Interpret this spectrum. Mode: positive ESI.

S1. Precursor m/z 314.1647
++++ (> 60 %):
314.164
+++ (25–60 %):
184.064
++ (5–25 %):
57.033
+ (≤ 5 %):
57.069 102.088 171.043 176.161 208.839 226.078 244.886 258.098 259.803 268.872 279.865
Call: [M+H]+ of C12H27NO6S, probably CCCCOCC(O)C[N+](C)(C)CC(O)CS(=O)(=O)[O-]. Observed at 5.9 min.

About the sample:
Sample origin: Mus musculus
Mass spectrometer: 6545 Q-TOF LC/MS
Preparation in this study: BALF extracted with chloroform-methanol-water (1:3:1); Agilent 6545 Q-TOF, Poroshell 120 SB-C18 reversed-phase column, positive ESI mode, MS1 threshold 1E4, MS2 1E3.
Latitude and longitude as deposited: 40.00 N, 83.02 W
Treatment: ARDS, LPS
Extract: chloroform-methanol-water (1:3:1)
Health: ARDS
Material: bronchoalveolar lavage fluid
Study: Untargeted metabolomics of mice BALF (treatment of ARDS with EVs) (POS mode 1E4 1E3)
